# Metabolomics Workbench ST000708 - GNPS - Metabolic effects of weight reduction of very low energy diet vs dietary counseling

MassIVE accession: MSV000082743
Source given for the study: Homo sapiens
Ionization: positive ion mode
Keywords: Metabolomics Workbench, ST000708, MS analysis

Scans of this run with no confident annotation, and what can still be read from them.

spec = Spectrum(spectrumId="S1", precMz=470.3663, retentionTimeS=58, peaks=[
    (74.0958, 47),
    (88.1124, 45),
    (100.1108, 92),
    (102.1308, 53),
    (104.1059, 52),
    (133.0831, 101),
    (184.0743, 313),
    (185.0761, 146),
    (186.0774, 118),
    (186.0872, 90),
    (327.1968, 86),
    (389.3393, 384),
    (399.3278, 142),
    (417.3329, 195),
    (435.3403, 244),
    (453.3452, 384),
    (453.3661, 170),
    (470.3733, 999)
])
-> Small ions: 88.1124 C5H14N+, 74.0958 C4H12N+.

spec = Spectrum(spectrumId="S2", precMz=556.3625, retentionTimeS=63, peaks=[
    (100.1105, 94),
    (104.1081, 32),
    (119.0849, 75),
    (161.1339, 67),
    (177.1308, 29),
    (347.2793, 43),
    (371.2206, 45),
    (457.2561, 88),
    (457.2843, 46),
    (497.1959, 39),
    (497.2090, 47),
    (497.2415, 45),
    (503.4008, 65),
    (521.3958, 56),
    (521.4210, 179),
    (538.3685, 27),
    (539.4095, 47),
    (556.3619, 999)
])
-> Ion formula probably C33H50NO6+. This spectrum alone may not be enough to confirm it.

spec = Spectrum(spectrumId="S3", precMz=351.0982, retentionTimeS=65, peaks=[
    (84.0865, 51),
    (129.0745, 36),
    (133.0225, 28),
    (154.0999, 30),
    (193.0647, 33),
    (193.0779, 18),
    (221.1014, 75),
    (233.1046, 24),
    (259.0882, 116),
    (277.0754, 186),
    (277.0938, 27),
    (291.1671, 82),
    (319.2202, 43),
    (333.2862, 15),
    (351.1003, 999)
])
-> Ion formula probably C19H20KO4+. Another ion of the same compound would help confirm this.

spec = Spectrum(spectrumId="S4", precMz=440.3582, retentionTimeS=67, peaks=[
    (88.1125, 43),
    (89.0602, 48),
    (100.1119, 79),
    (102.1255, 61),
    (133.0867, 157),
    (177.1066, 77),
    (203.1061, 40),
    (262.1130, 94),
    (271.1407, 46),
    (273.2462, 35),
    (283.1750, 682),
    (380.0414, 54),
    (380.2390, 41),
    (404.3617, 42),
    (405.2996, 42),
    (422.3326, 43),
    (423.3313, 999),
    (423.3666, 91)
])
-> Mass differences fit NH3 to 423.3313. Small ions: 133.0867 C6H13O3+, 100.1119 C6H14N+.

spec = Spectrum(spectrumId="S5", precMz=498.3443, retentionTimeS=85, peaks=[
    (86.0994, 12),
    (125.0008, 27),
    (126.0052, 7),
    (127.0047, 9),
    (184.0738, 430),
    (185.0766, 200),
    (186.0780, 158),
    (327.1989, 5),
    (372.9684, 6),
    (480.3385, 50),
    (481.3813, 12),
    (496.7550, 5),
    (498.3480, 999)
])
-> Ion formula probably C24H51NO7P+. The selected precursor is its M+2 isotope peak.

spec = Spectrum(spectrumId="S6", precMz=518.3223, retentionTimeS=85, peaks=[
    (86.0980, 9),
    (146.9816, 101, "C2H5NaO4P+"),
    (257.2483, 8),
    (313.2748, 163, "C19H37O3+"),
    (459.2493, 416, "C21H41NaO7P+ (C3H9N lost)"),
    (518.3223, 999, "C24H50NNaO7P+ (precursor)")
])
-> A weak lead: LPC 16:0, C24H50NO7P, [M+Na]+.

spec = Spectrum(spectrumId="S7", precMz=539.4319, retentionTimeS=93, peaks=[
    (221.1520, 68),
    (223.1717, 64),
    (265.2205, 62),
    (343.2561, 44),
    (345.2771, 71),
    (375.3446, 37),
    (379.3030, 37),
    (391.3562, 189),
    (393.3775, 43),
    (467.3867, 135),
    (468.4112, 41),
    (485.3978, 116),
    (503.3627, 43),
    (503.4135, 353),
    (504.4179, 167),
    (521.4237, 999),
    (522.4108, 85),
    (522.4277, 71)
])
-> Mass differences fit H2O to 521.4237, 2 H2O to 503.4135. Ranked ion formulas (unconfirmed): C33H55N4O2+ (65% of fragment height).

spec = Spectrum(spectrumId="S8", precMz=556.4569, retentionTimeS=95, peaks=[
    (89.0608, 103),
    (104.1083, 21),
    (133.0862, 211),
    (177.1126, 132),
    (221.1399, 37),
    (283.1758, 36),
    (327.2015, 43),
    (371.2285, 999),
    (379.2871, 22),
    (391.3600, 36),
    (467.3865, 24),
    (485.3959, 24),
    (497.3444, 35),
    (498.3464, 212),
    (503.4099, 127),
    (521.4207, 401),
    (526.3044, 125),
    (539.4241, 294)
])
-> Mass differences fit H2O + NH3 to 521.4207. Small ions: 133.0862 C6H13O3+.

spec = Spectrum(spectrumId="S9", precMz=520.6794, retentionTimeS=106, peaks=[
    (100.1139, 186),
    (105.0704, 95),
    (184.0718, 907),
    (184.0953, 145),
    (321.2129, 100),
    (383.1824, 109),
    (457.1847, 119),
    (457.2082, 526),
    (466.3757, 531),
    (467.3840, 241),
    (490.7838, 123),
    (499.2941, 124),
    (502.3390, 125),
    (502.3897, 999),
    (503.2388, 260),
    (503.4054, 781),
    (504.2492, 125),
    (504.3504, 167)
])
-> Small ions: 105.0704 C8H9+.

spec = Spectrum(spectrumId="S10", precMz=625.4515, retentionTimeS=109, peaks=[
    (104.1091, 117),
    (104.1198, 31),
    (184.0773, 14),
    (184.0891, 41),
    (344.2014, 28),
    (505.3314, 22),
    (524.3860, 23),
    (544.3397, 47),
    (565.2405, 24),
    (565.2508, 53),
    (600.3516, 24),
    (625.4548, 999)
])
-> Ion formula probably C32H65O11+. Another ion of the same compound would help confirm this.

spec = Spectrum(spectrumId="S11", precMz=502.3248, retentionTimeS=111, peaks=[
    (104.1075, 28, "C5H14NO+"),
    (194.9993, 6),
    (339.2952, 18),
    (379.2896, 7),
    (441.2364, 27),
    (441.2697, 5),
    (443.2538, 412, "C21H41NaO6P+ (C3H9N lost)"),
    (459.2496, 124),
    (500.7142, 5),
    (502.3249, 999, "C24H50NNaO6P+ (precursor)")
])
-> Likely the lipid LPC O-16:1 (C24H50NO6P, [M+Na]+).

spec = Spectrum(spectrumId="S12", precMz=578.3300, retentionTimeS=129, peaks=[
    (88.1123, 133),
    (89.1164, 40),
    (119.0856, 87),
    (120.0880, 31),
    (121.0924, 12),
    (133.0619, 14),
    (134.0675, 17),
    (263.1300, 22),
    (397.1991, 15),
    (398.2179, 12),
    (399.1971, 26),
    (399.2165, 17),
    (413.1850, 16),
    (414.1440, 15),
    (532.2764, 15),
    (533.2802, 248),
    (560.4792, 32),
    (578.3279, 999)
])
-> Small ions: 119.0856 C9H11+, 88.1123 C5H14N+.

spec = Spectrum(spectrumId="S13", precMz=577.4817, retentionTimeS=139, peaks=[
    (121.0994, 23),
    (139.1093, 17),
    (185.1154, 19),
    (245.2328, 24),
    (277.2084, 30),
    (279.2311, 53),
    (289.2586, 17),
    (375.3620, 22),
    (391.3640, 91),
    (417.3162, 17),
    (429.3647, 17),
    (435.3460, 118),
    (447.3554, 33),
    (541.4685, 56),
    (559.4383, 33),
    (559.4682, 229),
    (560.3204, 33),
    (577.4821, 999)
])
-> Ion formula probably C36H65O5+.

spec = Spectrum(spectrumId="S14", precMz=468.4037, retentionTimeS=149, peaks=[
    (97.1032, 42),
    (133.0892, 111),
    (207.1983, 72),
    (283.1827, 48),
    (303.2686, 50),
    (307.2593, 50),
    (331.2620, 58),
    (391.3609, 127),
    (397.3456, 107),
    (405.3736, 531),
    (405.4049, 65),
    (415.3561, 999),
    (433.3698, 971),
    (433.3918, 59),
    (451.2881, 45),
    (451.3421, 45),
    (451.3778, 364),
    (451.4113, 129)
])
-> Mass differences fit NH3 to 451.3778. Ranked ion formulas (unconfirmed): C28H54NO4+ (63% of fragment height). Assuming C28H54NO4+: peaks explained: 451.3778 C28H51O4+, 433.3698 C28H49O3+, 415.3561 C28H47O2+, 405.3736 C27H49O2+, 397.3456 C28H45O+.

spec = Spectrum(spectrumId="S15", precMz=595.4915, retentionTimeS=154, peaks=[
    (185.1211, 41),
    (279.2317, 112, "C18H31O2+"),
    (316.2053, 48),
    (391.3591, 184, "C26H47O2+"),
    (399.3241, 46),
    (405.3718, 180, "C27H49O2+ (C9H18O4 lost)"),
    (421.3739, 40),
    (435.3475, 135, "C27H47O4+ (C9H20O2 lost)"),
    (463.3863, 55),
    (535.2889, 47),
    (541.4611, 82, "C36H61O3+ (3 H2O lost)"),
    (542.4693, 68),
    (559.4669, 489),
    (560.4729, 452),
    (577.4830, 999, "C36H65O5+ (H2O lost)"),
    (578.4801, 220),
    (578.5058, 61),
    (595.4869, 867, "C36H67O6+ (precursor)")
])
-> Ion formula probably C36H67O6+. Another ion of the same compound would help confirm this.

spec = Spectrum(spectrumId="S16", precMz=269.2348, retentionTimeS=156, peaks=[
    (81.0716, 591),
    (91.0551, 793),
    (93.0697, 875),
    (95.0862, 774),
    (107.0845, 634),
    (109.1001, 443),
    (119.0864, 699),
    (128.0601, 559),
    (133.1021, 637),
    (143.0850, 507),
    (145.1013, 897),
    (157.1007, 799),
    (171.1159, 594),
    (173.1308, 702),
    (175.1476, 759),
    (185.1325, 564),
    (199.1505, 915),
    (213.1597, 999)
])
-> Unassigned.

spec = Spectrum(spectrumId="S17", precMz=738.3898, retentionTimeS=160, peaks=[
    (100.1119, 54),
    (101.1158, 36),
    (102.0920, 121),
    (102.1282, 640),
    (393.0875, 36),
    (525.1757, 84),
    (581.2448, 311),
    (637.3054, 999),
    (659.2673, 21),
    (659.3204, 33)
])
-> Small ions: 102.1282 C6H16N+, 102.0920 C5H12NO+, 100.1119 C6H14N+. Ranked ion formulas (unconfirmed): C47H52N3O5+ (79% of fragment height).

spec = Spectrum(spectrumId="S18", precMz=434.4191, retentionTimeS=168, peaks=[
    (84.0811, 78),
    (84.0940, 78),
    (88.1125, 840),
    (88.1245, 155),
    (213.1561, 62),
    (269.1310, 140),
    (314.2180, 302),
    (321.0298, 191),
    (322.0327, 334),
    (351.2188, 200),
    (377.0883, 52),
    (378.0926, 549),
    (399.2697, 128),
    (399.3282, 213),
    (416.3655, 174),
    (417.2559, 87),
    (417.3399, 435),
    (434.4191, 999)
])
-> Small ions: 88.1125 C5H14N+, 84.0811 C5H10N+.

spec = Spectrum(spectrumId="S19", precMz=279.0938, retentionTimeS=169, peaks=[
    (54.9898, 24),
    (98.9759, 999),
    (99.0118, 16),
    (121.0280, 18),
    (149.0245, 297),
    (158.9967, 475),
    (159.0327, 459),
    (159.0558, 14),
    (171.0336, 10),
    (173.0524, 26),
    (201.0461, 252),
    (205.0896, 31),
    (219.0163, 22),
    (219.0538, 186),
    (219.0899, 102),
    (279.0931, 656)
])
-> The ion is C18H16OP+. Much of the strong signal is not assigned to this ion.

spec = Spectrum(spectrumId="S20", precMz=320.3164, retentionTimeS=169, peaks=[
    (71.0875, 26),
    (85.1018, 12),
    (85.1068, 19),
    (88.1166, 11),
    (89.0594, 442),
    (98.9743, 85),
    (107.0704, 999, "C4H11O3+"),
    (143.0836, 15),
    (159.0304, 36),
    (200.0254, 17),
    (200.0579, 135),
    (203.0912, 17),
    (218.1326, 24),
    (219.0884, 24),
    (278.1537, 20),
    (303.2509, 14),
    (303.2902, 894, "C18H39O3+ (NH3 lost)"),
    (320.3158, 362, "C18H42NO3+ (precursor)")
])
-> Tentatively 2-(2-tetradecoxyethoxy)ethanol, CCCCCCCCCCCCCCOCCOCCO or a related isomer (C18H38O3, [M+NH4]+).
Ranked candidates for C18H38O3 [M+NH4]+: 2-(2-tetradecoxyethoxy)ethanol, CCCCCCCCCCCCCCOCCOCCO, p=0.61; none of these, p=0.39

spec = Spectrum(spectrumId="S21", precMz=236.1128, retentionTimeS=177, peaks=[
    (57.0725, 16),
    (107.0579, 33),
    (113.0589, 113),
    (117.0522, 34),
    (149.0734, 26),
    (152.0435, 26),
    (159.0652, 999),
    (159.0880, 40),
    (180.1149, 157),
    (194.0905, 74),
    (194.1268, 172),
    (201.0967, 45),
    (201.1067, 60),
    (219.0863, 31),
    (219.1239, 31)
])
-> Ranked ion formulas (unconfirmed): C9H18NO6+ (40% of fragment height).

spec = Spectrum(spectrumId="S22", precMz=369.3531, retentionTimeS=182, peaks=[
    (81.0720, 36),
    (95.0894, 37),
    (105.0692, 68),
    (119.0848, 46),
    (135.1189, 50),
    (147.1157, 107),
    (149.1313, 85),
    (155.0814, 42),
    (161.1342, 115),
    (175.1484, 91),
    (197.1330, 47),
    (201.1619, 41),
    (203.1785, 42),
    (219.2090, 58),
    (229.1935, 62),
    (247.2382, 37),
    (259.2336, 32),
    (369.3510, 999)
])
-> Ion formula probably C27H45+.

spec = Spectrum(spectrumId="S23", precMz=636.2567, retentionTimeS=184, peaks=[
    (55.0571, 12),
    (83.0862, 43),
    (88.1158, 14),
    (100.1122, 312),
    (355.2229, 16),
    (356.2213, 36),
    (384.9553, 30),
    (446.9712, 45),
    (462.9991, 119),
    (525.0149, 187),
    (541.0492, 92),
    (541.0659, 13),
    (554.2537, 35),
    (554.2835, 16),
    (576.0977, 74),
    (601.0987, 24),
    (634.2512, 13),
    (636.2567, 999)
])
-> Small ions: 100.1122 C6H14N+, 83.0862 C6H11+.

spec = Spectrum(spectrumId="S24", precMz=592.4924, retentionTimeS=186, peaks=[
    (171.1003, 36),
    (265.2133, 40),
    (277.2211, 56),
    (279.2291, 150),
    (387.3729, 35),
    (403.3590, 62, "C27H47O2+ (C9H19NO3 lost)"),
    (416.3573, 55),
    (416.3664, 61),
    (451.3639, 27),
    (461.3545, 38),
    (521.4265, 73),
    (521.4617, 30),
    (533.2880, 62),
    (539.4539, 197),
    (557.4537, 768, "C36H61O4+ (H2O + NH3 lost)"),
    (574.4036, 36),
    (575.4669, 999, "C36H63O5+ (NH3 lost)"),
    (592.4946, 139, "C36H66NO5+ (precursor)")
])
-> C36H66NO5+; most likely C36H62O5 as [M+NH4]+. No structure assigned.

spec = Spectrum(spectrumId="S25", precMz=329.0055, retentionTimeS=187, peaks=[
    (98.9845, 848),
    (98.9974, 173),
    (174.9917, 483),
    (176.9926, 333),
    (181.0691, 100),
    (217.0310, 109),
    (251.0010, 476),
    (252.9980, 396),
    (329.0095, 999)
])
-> Ion formula probably C9H19Cl3O4P+. The selected precursor is its M+2 isotope peak.
